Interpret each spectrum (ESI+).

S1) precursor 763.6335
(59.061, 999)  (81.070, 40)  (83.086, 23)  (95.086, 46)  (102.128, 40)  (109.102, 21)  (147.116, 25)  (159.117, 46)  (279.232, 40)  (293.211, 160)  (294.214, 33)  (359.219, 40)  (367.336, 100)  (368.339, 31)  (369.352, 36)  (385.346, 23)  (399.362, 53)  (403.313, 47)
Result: Tentative composition C49H83N2O4+. This ion alone may not settle the call. Estimated probability 0.78. Eluted at 11.2 min.

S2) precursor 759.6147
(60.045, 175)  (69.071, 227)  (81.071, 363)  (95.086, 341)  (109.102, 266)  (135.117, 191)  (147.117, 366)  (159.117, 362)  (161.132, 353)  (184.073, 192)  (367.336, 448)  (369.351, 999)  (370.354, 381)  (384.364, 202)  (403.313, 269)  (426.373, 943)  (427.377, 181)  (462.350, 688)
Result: Low-mass fragments fit 159.117 C12H15+, 95.086 C7H11+, 81.071 C6H9+. Eluted at 11.3 min.

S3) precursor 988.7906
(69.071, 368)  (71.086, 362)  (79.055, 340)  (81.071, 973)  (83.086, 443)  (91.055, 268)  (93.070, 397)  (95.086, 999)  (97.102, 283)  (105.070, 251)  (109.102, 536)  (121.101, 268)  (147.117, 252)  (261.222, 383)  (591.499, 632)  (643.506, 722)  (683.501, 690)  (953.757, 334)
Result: Precursor loses H2O + NH3 to 953.757. Low-mass fragments fit 109.102 C8H13+, 95.086 C7H11+, 81.071 C6H9+. Eluted at 11.3 min.

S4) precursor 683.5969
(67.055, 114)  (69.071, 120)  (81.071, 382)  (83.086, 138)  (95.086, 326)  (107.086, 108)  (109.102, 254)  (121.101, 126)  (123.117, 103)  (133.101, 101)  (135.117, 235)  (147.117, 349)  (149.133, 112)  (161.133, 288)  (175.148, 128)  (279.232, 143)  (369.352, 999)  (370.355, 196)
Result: Peaks explained: 369.352 C27H45+, 161.133 C12H17+, 147.117 C11H15+, 109.102 C8H13+, 95.086 C7H11+, 81.071 C6H9+. Tentative composition C45H79O4+. Estimated probability 0.80. Eluted at 11.4 min.

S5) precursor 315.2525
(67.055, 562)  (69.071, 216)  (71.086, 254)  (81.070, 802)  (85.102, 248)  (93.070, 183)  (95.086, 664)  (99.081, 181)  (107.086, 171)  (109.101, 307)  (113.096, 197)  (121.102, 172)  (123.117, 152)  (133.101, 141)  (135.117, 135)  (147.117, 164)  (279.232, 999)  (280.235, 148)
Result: Fragment formulas: 279.232 C18H31O2+, 81.070 C6H9+. Likely formula C18H34O4 ([M+H]+, ion C18H35O4+). Class: Fatty Acyls. Estimated probability 0.93. Eluted at 11.4 min.

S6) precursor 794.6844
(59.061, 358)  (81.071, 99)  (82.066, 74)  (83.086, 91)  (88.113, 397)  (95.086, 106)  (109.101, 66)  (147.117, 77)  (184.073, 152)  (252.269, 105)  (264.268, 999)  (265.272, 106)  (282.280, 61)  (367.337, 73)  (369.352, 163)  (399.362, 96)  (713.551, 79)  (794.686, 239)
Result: Fragments: 369.352 C27H45+, 264.268 C18H34N+, 88.113 C5H14N+. Likely formula C48H93NO8 ([M+H-H2O]+, ion C48H92NO7+). Estimated probability 0.89. Eluted at 11.5 min.

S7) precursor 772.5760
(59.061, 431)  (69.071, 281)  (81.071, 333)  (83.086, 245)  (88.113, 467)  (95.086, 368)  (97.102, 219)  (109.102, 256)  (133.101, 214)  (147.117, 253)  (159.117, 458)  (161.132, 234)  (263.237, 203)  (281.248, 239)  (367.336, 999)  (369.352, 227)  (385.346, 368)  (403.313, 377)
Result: Low-mass fragments fit 95.086 C7H11+, 88.113 C5H14N+, 59.061 C2H7N2+. Eluted at 11.6 min.

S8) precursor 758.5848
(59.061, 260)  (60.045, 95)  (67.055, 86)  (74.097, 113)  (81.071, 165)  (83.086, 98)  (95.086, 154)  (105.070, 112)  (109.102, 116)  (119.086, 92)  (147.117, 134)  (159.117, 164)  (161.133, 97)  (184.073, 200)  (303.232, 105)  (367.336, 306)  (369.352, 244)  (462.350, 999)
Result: Low-mass fragments fit 95.086 C7H11+, 81.071 C6H9+, 59.061 C2H7N2+. Eluted at 11.6 min.

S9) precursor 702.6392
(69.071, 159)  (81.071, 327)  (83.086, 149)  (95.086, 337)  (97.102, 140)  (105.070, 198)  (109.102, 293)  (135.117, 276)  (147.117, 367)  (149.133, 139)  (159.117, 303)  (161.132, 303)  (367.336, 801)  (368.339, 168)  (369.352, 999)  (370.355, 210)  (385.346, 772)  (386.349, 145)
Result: Peaks explained: 385.346 C27H45O+, 369.352 C27H45+, 367.336 C27H43+, 147.117 C11H15+, 95.086 C7H11+, 81.071 C6H9+. Likely formula C45H80O4 ([M+NH4]+, ion C45H84NO4+). Estimated probability 0.80. Eluted at 11.6 min.
Ranked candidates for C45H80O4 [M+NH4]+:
  CCCCCCCCCCCCCCCCC(O)C(=O)OC1CC(O)CC2=CCC3C4CCC(C(C)CCCC(C)C)C4(C)CCC3C21C: 7%
  CCCCCCCCC(O)C(O)CCCCCCCC(=O)OC1CCC2(C)C(=CCC3C2CCC2(C)C(C(C)CCCC(C)C)CCC32)C1: 4%
  CCCCCCCCC=CCCCCCCCC(=O)OC1CCC2(C)C3CCC4(C)C(C(C)CCCC(C)C)CCC4C3CCC2(OO)C1 (in silico): 3%
  not listed: 86%

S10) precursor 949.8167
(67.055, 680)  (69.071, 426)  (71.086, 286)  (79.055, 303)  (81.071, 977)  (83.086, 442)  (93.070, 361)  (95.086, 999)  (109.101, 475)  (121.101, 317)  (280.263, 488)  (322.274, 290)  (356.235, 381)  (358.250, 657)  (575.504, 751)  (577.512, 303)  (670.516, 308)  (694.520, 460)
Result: Tentative composition C57H109N2O8+. This ion alone may not settle the call. Estimated probability 0.87. Eluted at 11.7 min.

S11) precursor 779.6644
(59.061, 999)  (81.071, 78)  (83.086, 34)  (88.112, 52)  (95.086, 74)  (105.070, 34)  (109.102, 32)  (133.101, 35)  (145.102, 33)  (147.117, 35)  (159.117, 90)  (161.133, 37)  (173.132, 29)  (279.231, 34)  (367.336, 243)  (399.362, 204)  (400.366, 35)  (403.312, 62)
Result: Tentative composition C50H87N2O4+. This ion alone may not settle the call. Estimated probability 0.66. Eluted at 11.7 min.

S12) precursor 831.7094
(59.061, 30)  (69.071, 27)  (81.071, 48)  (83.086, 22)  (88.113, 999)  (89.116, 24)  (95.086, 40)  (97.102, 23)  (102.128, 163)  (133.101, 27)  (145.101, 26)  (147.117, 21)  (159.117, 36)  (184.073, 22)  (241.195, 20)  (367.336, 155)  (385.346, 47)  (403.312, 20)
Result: Low-mass fragments fit 102.128 C6H16N+, 88.113 C5H14N+. Eluted at 11.7 min.

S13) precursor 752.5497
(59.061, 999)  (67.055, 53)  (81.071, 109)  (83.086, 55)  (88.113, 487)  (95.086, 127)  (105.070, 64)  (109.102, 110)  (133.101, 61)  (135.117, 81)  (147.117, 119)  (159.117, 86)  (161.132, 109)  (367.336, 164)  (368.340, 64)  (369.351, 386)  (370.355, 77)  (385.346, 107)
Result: Low-mass fragments fit 95.086 C7H11+, 88.113 C5H14N+, 59.061 C2H7N2+. Eluted at 11.7 min.

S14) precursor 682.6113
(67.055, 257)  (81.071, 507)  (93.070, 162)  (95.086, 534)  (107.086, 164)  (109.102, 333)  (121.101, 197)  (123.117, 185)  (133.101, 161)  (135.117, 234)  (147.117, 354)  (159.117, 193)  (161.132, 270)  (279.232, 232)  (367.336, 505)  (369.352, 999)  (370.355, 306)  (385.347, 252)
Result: Fragment formulas: 369.352 C27H45+, 367.336 C27H43+, 95.086 C7H11+, 81.071 C6H9+. Likely the lipid CE 18:2;O (C45H76O3, [M+NH4]+). Estimated probability 0.82. Eluted at 11.9 min.

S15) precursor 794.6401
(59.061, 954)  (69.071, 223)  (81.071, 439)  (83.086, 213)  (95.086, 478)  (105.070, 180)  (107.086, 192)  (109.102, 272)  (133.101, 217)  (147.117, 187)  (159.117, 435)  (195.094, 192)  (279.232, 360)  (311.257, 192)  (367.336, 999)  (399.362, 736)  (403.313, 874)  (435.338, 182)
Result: Low-mass fragments fit 95.086 C7H11+, 81.071 C6H9+, 59.061 C2H7N2+. Eluted at 11.9 min.

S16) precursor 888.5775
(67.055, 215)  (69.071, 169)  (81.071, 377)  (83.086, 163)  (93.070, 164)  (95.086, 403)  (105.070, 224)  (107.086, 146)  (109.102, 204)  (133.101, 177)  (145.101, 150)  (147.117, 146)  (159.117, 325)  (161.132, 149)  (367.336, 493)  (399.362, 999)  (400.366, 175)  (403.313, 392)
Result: Low-mass fragments fit 105.070 C8H9+, 95.086 C7H11+, 81.071 C6H9+. Eluted at 11.9 min.

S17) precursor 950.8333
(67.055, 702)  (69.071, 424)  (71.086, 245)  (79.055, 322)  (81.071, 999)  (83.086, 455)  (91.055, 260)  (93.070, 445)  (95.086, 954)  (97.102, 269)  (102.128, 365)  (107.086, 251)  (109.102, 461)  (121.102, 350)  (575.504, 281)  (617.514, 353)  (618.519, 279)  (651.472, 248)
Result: Low-mass fragments fit 95.086 C7H11+, 81.071 C6H9+, 67.055 C5H7+. Eluted at 11.9 min.

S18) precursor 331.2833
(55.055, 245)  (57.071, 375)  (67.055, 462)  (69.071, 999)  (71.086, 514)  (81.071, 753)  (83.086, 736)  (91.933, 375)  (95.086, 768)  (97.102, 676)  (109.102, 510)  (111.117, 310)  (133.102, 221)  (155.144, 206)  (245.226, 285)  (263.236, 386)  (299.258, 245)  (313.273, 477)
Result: Fragments: 95.086 C7H11+, 69.071 C5H9+. [M+H]+ of C19H38O4; a weak lead is methyl 10,18-dihydroxyoctadecanoate, COC(=O)CCCCCCCCC(O)CCCCCCCCO or something close to it. Estimated probability 0.51. Eluted at 12.0 min.
Ranked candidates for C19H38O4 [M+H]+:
  methyl 9,18-dihydroxyoctadecanoate, COC(=O)CCCCCCCC(O)CCCCCCCCCO: 18%
  methyl 10,18-dihydroxyoctadecanoate, COC(=O)CCCCCCCCC(O)CCCCCCCCO: 16%
  methyl 9,10-dihydroxyoctadecanoate, CCCCCCCCC(O)C(O)CCCCCCCC(=O)OC: 4%
  not listed: 62%

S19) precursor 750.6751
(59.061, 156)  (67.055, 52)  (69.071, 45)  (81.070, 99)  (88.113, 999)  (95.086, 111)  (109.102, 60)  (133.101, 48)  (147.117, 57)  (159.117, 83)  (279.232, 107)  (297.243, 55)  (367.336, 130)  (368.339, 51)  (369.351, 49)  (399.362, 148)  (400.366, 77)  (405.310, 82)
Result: Low-mass fragments fit 95.086 C7H11+, 88.113 C5H14N+, 59.061 C2H7N2+. Eluted at 12.1 min.

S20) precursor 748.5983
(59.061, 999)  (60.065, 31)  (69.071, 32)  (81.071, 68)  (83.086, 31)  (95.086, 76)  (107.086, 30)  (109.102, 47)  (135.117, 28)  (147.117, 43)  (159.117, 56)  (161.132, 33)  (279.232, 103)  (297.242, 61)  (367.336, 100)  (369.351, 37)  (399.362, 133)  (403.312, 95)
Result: Low-mass fragments fit 95.086 C7H11+, 81.071 C6H9+, 59.061 C2H7N2+. Eluted at 12.1 min.

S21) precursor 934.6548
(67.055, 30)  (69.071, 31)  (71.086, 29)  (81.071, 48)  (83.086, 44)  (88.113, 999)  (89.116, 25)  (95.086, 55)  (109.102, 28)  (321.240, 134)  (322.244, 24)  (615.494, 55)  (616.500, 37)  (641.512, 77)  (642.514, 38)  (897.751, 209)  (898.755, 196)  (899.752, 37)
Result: Low-mass fragments fit 95.086 C7H11+, 88.113 C5H14N+. Eluted at 12.2 min.

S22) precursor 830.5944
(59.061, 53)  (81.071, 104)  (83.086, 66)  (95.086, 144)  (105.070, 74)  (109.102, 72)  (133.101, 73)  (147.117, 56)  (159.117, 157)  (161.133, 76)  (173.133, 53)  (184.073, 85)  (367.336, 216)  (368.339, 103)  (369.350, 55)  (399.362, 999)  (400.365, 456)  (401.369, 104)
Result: Low-mass fragments fit 161.133 C12H17+, 95.086 C7H11+, 81.071 C6H9+. Eluted at 12.3 min.

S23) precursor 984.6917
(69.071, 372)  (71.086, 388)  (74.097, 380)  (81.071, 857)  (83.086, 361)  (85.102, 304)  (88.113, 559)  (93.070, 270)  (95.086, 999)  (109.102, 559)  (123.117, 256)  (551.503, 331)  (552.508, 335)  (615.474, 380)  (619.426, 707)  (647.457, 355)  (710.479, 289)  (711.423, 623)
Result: Low-mass fragments fit 95.086 C7H11+, 88.113 C5H14N+, 81.071 C6H9+. Eluted at 12.3 min.

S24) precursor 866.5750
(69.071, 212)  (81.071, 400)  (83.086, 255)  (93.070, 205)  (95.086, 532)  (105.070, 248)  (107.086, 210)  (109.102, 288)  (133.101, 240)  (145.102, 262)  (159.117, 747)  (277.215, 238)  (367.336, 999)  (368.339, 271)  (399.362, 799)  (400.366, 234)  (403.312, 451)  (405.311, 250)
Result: Low-mass fragments fit 109.102 C8H13+, 95.086 C7H11+, 81.071 C6H9+. Eluted at 12.3 min.

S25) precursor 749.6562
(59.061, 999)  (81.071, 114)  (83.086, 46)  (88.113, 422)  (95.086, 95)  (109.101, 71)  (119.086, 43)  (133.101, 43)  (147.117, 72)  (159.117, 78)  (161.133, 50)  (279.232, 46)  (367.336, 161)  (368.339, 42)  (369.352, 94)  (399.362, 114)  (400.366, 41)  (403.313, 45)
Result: Tentative composition C49H85N2O3+. This ion alone may not settle the call. Estimated probability 0.73. Eluted at 12.4 min.

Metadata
Organism: Homo sapiens
Extract: chloroform/methanol (2:1)
Material: plasma
Title: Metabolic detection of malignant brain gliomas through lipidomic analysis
